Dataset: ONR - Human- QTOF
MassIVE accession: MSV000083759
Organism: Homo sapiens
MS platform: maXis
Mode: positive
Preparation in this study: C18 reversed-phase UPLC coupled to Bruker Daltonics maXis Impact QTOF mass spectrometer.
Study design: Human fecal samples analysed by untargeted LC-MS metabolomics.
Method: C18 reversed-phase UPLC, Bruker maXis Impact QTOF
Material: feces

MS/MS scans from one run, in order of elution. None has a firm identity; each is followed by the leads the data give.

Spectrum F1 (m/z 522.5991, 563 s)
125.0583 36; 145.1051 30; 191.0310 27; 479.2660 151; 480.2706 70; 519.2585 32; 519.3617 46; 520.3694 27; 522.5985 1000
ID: Tentative composition C36H76N+.

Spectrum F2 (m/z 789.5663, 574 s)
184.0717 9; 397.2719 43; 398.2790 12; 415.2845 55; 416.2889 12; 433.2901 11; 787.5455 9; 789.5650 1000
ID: [M+Na]+ of C48H78O7; probably CC(CCC(=O)O)C1CCC2C3C(O)CC4CC(OC(=O)CCC(C)C5CCC6C7CCC8CC(O)CCC8(C)C7CC(O)C56C)CCC4(C)C3CCC12C or a near isomer.
Chance of each structure for C48H78O7 [M+Na]+: CC(CCC(=O)O)C1CCC2C3C(O)CC4CC(OC(=O)CCC(C)C5CCC6C7CCC8CC(O)CCC8(C)C7CC(O)C56C)CCC4(C)C3CCC12C: 0.18; CC(CCC(=O)OC1CCC2(C)C(CCC3C2CC(O)C2(C)C(C(C)CCC(=O)O)CCC32)C1)C1CCC2C3CCC4CC(O)CCC4(C)C3CC(O)C12C: 0.10; CC(CCC(=O)OC1CCC2(C)C(C1)CC(O)C1C2CCC2(C)C(C(C)CCC(=O)O)CCC12)C1CCC2C3C(O)CC4CC(O)CCC4(C)C3CCC12C: 0.07; CC(CCC(=O)OC1CC2CC(O)CCC2(C)C2CCC3(C)C(C(C)CCC(=O)O)CCC3C12)C1CCC2C3C(O)CC4CC(O)CCC4(C)C3CCC12C: 0.04; CC(CCC(=O)OC1CCC2(C)C(CCC3C2CC(O)C2(C)C(C(C)CCC(=O)O)CCC32)C1)C1CCC2C3C(O)CC4CC(O)CCC4(C)C3CCC12C: 0.03; none of these: 0.58

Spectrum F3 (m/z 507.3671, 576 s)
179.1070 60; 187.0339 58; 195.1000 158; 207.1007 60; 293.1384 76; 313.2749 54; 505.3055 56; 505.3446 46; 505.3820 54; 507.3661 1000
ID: Candidate ion formulas, none certain: C25H51N2O8+ 0.10.

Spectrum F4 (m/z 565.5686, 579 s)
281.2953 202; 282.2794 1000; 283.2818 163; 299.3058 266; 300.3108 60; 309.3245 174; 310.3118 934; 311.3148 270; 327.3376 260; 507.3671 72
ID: [M+H]+ of C36H72N2O2; probably N-[2-(hexadecanoylamino)ethyl]octadecanamide, CCCCCCCCCCCCCCCCCC(=O)NCCNC(=O)CCCCCCCCCCCCCCC or a near isomer. Likely class: Fatty Acyls.
Chance of each structure for C36H72N2O2 [M+H]+: N-[2-(hexadecanoylamino)ethyl]octadecanamide, CCCCCCCCCCCCCCCCCC(=O)NCCNC(=O)CCCCCCCCCCCCCCC: 0.73; none of these: 0.27
Assigned peaks: 327.3376 = C20H43N2O+; 310.3118 = C20H40NO+; 309.3245 = C20H41N2+; 299.3058 = C18H39N2O+; 282.2794 = C18H36NO+; 281.2953 = C18H37N2+

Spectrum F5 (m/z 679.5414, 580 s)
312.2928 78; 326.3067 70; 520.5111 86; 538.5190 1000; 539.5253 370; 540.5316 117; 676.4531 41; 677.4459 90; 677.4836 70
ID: A weak lead: PE-Cer 34:0;O3, C36H75N2O7P, [M+H]+.
Assigned peaks: 538.5190 = C34H68NO3+ (C2H8NO4P lost); 520.5111 = C34H66NO2+ (C2H10NO5P lost); 326.3067 = C20H40NO2+; 312.2928 = C19H38NO2+

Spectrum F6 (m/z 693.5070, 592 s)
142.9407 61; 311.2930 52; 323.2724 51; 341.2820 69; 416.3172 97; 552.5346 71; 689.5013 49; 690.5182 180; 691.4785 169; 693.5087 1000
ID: Ion formula C42H70NaO6+; adduct and structure open. This ion alone may not settle the call.
Assigned peaks: 693.5087 = C42H70NaO6+ precursor; 311.2930 = C20H39O2+

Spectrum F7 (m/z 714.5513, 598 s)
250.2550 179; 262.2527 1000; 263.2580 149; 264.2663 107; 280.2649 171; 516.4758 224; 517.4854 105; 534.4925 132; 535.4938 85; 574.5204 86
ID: A weak lead: HexCer 34:2;O3, C40H75NO9, [M+H]+.
Assigned peaks: 574.5204 = C37H68NO3+ (C3H8O6 lost); 535.4938 = C38H63O+ (C2H13NO8 lost); 534.4925 = C34H64NO3+ (C6H12O6 lost); 517.4854 = C31H65O5+ (C9H11NO4 lost); 516.4758 = C34H62NO2+ (C6H14O7 lost); 280.2649 = C18H34NO+; 264.2663 = C18H34N+; 262.2527 = C18H32N+; 250.2550 = C17H32N+

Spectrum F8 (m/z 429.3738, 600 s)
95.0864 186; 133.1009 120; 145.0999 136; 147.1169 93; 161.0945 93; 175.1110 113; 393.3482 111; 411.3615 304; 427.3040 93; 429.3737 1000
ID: Ion C29H49O2+, likely [M+H]+ of C29H48O2; structure open.
Chance of each structure for C29H48O2 [M+H]+: 6alpha-hydroxystigmast-4-en-3-one, CCC(CCC(C)C1CCC2C3CC(O)C4=CC(=O)CCC4(C)C3CCC12C)C(C)C: 0.19; CCC(CCC(C)C1CCC2C3C(=O)C=C4CC(O)CCC4(C)C3CCC12C)C(C)C: 0.12; CCC(CCC(C)C1CCC2C3C(C=O)=C4CC(O)CCC4(C)C3CCC12C)C(C)C: 0.07; none of these: 0.62
Assigned peaks: 429.3737 = C29H49O2+ precursor; 411.3615 = C29H47O+ (H2O lost); 393.3482 = C29H45+ (2 H2O lost); 175.1110 = C12H15O+; 147.1169 = C11H15+; 145.0999 = C11H13+; 133.1009 = C10H13+; 95.0864 = C7H11+

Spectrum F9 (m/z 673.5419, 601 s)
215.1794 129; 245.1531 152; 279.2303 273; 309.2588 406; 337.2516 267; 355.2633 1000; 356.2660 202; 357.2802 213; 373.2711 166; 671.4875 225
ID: Tentative composition C42H73O6+.
Assigned peaks: 373.2711 = C24H37O3+; 357.2802 = C24H37O2+; 355.2633 = C24H35O2+; 337.2516 = C24H33O+; 309.2588 = C23H33+; 279.2303 = C18H31O2+; 245.1531 = C16H21O2+; 215.1794 = C16H23+

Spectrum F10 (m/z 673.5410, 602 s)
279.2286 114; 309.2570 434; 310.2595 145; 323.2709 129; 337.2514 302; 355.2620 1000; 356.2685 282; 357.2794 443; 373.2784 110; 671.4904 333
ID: [M+H]+ of C42H72O6; probably CCCCCCCCC=CCCCCCCCC(=O)OC1CCC2(C)C(C1)CC(O)C1C2CC(O)C2(C)C(C(C)CCC(=O)O)CCC12 or a near isomer.
Chance of each structure for C42H72O6 [M+H]+: CCCCCCCCC=CCCCCCCCC(=O)OC1CCC2(C)C(C1)CC(O)C1C2CC(O)C2(C)C(C(C)CCC(=O)O)CCC12: 0.08; CCCCCCC(O)CC=CCCCCCCCC(=O)OC1CCC2(C)C(CCC3C2CC(O)C2(C)C(C(C)CCC(=O)O)CCC32)C1 (in silico): 0.03; none of these: 0.89
Assigned peaks: 373.2784 = C24H37O3+; 357.2794 = C24H37O2+; 355.2620 = C24H35O2+; 337.2514 = C24H33O+; 323.2709 = C24H35+; 309.2570 = C23H33+

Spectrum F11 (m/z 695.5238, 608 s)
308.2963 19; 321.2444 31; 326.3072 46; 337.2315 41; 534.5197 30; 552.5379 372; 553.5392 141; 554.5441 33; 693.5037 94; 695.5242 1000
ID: Ion formula C42H72NaO6+; adduct and structure open. This ion alone may not settle the call.

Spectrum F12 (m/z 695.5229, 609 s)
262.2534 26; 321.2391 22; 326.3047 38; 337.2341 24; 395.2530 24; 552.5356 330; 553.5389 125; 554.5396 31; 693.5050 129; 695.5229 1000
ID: Ion formula C42H72NaO6+; adduct and structure open. This ion alone may not settle the call.

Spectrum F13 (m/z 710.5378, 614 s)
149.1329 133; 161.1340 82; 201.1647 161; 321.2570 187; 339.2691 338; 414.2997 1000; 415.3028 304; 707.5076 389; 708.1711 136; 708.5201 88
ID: Tentative composition C44H72NO6+.
Chance of each structure for C44H71NO6 [M+H]+: CCC=CCC=CCC=CCCCCCCCC(=O)OC1CCC2(C)C(CCC3C2CC(O)C2(C)C(C(C)CCC(=O)NCC(=O)O)CCC32)C1: 0.29; none of these: 0.71
Assigned peaks: 414.2997 = C26H40NO3+; 339.2691 = C24H35O+; 321.2570 = C24H33+; 201.1647 = C15H21+; 161.1340 = C12H17+; 149.1329 = C11H17+

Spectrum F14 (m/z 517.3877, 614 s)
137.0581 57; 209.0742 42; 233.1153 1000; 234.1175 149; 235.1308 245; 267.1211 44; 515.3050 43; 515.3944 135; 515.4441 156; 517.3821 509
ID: Ion C30H54NaO5+, likely [M+Na]+ of C30H54O5; structure open.
Assigned peaks: 517.3821 = C30H54NaO5+ precursor; 137.0581 = C6H10NaO2+

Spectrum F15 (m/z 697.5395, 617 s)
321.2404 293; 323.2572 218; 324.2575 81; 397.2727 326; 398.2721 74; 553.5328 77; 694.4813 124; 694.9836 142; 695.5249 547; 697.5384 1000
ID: Tentative composition C42H74NaO6+.

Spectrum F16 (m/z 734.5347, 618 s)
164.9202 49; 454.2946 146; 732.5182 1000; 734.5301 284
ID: Tentative composition C44H73NNaO6+. A better scan would help confirm this.

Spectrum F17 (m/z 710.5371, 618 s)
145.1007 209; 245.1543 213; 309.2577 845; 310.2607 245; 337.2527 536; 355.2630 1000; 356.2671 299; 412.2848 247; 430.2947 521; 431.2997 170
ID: Ion C44H72NO6+, likely [M+H]+ of C44H71NO6; structure open. A better scan would help confirm this.
Chance of each structure for C44H71NO6 [M+H]+: CCCCCC=CCC=CCCCCCCCC(=O)OC1CCC2(C)C(CCC3C2CC(=O)C2(C)C(C(C)CCC(=O)NCC(=O)O)CCC32)C1 (in silico): 0.17; none of these: 0.83
Assigned peaks: 430.2947 = C26H40NO4+; 412.2848 = C26H38NO3+; 355.2630 = C24H35O2+; 337.2527 = C24H33O+; 309.2577 = C23H33+; 245.1543 = C16H21O2+; 145.1007 = C11H13+

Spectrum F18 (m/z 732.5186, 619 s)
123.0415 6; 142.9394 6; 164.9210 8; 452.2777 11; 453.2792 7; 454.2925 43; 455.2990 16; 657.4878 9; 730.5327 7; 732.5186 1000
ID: Ion C44H71NNaO6+, likely [M+Na]+ of C44H71NO6; structure open. This ion alone may not settle the call.
Assigned peaks: 732.5186 = C44H71NNaO6+ precursor; 657.4878 = C42H66NaO4+ (C2H5NO2 lost); 123.0415 = C5H8NaO2+

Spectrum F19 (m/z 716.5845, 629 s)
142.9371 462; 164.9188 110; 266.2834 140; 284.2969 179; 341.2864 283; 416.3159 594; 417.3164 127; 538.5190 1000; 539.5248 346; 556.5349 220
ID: Ion C44H78NO6+, likely [M+H]+ of C44H77NO6; structure open.
Chance of each structure for C44H77NO6 [M+H]+: CCCCCCC(O)CCCCCCCCCCC(=O)OC1CCC2(C)C(CCC3C2CCC2(C)C(C(C)CCC(=O)NCC(=O)O)CCC32)C1 (in silico): 0.16; CCCCCCC(O)CCCCCCCCCCC(=O)OC1CC2C(CCC3CCCCC32C)C2CCC(C(C)CCC(=O)NCC(=O)O)C12C (in silico): 0.04; none of these: 0.80
Assigned peaks: 556.5349 = C34H70NO4+ (C10H8O2 lost); 538.5190 = C34H68NO3+ (C10H10O3 lost); 416.3159 = C26H42NO3+; 341.2864 = C24H37O+; 284.2969 = C18H38NO+; 266.2834 = C18H36N+

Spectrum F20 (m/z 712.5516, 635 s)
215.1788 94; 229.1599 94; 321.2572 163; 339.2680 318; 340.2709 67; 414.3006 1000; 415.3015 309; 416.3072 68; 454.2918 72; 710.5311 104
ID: [M+H]+ of C44H73NO6; a weak lead is CCCCCC=CCC=CCCCCCCCC(=O)OC1CCC2(C)C(CCC3C2CC(O)C2(C)C(C(C)CCC(=O)NCC(=O)O)CCC32)C1 or something close to it.
Chance of each structure for C44H73NO6 [M+H]+: CCCCCC=CCC=CCCCCCCCC(=O)OC1CCC2(C)C(CCC3C2CC(O)C2(C)C(C(C)CCC(=O)NCC(=O)O)CCC32)C1: 0.59; none of these: 0.41
Assigned peaks: 454.2918 = C28H40NO4+; 414.3006 = C26H40NO3+; 339.2680 = C24H35O+; 321.2572 = C24H33+; 229.1599 = C16H21O+; 215.1788 = C16H23+

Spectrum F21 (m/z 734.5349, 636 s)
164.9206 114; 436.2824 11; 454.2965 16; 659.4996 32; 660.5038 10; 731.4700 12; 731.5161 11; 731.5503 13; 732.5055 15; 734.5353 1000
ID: Ion formula C44H73NNaO6+; adduct and structure open. This ion alone may not settle the call.

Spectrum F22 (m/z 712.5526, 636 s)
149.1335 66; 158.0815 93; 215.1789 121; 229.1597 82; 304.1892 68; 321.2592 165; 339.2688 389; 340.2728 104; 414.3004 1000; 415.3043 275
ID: [M+H]+ of C44H73NO6; a weak lead is CCCCCC=CCC=CCCCCCCCC(=O)OC1CCC2(C)C(CCC3C2CC(O)C2(C)C(C(C)CCC(=O)NCC(=O)O)CCC32)C1 or something close to it.
Chance of each structure for C44H73NO6 [M+H]+: CCCCCC=CCC=CCCCCCCCC(=O)OC1CCC2(C)C(CCC3C2CC(O)C2(C)C(C(C)CCC(=O)NCC(=O)O)CCC32)C1: 0.59; none of these: 0.41
Assigned peaks: 414.3004 = C26H40NO3+; 339.2688 = C24H35O+; 321.2592 = C24H33+; 229.1597 = C16H21O+; 215.1789 = C16H23+; 158.0815 = C7H12NO3+; 149.1335 = C11H17+

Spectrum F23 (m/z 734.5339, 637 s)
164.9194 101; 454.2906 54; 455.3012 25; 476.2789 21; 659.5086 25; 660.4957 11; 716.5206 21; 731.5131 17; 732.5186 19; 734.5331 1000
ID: Ion formula C44H73NNaO6+; adduct and structure open. This ion alone may not settle the call.

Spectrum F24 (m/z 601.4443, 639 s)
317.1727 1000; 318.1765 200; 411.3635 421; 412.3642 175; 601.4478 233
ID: Candidate ion formulas, none certain: C32H61N2O8+ 0.10.

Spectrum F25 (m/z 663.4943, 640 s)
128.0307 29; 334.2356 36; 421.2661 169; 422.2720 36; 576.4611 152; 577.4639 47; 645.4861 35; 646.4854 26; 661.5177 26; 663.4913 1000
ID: [M+Na]+ of C36H68N2O7; a weak lead is Topostin D (D640), CCCCCCCCCCCCCC(CC(=O)NCC(=O)NC(CO)C(=O)O)OC(=O)CCCCCCCCCCCC(C)C or something close to it.
Chance of each structure for C36H68N2O7 [M+Na]+: CC(C)CCCCCCCCCCCC(=O)OC(CCCCCCCCCCC(C)C)CC(=O)NCC(=O)NC(CO)C(=O)O: 0.30; Topostin D (D640), CCCCCCCCCCCCCC(CC(=O)NCC(=O)NC(CO)C(=O)O)OC(=O)CCCCCCCCCCCC(C)C: 0.11; NAGlySer 15:0/16:0, CCCCCCCCCCCCCCC(=O)OC(CCCCCCCC)CCCCCCC(=O)NCC(=O)NC(CO)C(=O)O: 0.04; CC(C)CCCCCCCCCCCC(CC(=O)NCC(=O)NC(CO)C(=O)O)OC(=O)CCCCCCCCCCC(C)C (in silico): 0.03; none of these: 0.52
Assigned peaks: 663.4913 = C36H68N2NaO7+ precursor; 645.4861 = C36H66N2NaO6+ (H2O lost); 421.2661 = C21H38N2NaO5+; 128.0307 = C3H7NNaO3+

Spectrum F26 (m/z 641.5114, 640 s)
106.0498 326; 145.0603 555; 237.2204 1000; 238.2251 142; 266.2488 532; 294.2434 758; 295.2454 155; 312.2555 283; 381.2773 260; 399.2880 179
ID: Ion C36H69N2O7+, likely [M+H]+ of C36H68N2O7; structure open.
Chance of each structure for C36H68N2O7 [M+H]+: Topostin D (D640), CCCCCCCCCCCCCC(CC(=O)NCC(=O)NC(CO)C(=O)O)OC(=O)CCCCCCCCCCCC(C)C: 0.21; CC(C)CCCCCCCCCCCC(=O)OC(CCCCCCCCCCC(C)C)CC(=O)NCC(=O)NC(CO)C(=O)O: 0.20; NAGlySer 15:0/16:0, CCCCCCCCCCCCCCC(=O)OC(CCCCCCCC)CCCCCCC(=O)NCC(=O)NC(CO)C(=O)O: 0.13; none of these: 0.46
Assigned peaks: 399.2880 = C21H39N2O5+; 381.2773 = C21H37N2O4+; 312.2555 = C18H34NO3+; 294.2434 = C18H32NO2+; 266.2488 = C17H32NO+; 237.2204 = C16H29O+; 145.0603 = C5H9N2O3+; 106.0498 = C3H8NO3+

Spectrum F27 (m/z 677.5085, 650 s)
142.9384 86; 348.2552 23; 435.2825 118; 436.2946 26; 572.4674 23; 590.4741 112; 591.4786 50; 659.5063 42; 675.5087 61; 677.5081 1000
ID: Ion C37H70N2NaO7+, likely [M+Na]+ of C37H70N2O7; structure open. A better scan would help confirm this.
Chance of each structure for C37H70N2O7 [M+Na]+: CC(C)CCCCCCCCCCCC(=O)OC(CCCCCCCCCCCC(C)C)CC(=O)NCC(=O)NC(CO)C(=O)O: 0.43; NAGlySer 15:0/17:0, CCCCCCCCCCCCCCC(=O)OC(CCCCCCCC)CCCCCCCC(=O)NCC(=O)NC(CO)C(=O)O: 0.06; CCCC(C)CCCCCCCCCC(CC(=O)NCC(=O)NC(CO)C(=O)O)OC(=O)CCCCCCCCCCCC(C)C: 0.04; none of these: 0.47
Assigned peaks: 677.5081 = C37H70N2NaO7+ precursor; 659.5063 = C37H68N2NaO6+ (H2O lost); 435.2825 = C22H40N2NaO5+

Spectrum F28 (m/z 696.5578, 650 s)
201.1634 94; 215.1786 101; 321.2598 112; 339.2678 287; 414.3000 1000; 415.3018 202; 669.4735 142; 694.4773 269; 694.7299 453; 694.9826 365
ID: Ion C44H74NO5+, likely [M+H-H2O]+ of C44H75NO6; structure open. A better scan would help confirm this.
Chance of each structure for C44H75NO6 [M+H-H2O]+: CCCCCCCCC=CCCCCCCCC(=O)OC1CCC2(C)C(CCC3C2CC(O)C2(C)C(C(C)CCC(=O)NCC(=O)O)CCC32)C1 (in silico): 0.12; none of these: 0.88
Assigned peaks: 414.3000 = C26H40NO3+; 339.2678 = C24H35O+; 321.2598 = C24H33+; 215.1786 = C16H23+; 201.1634 = C15H21+

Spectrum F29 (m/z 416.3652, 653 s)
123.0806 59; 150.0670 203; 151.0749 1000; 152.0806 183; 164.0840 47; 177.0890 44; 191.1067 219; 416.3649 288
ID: Candidate ion formulas, none certain: C26H46N3O+ 0.22.

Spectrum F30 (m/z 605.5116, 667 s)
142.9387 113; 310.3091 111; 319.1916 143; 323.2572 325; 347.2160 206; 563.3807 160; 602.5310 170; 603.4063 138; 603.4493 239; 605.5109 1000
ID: Tentative composition C36H70NaO5+. This ion alone may not settle the call.
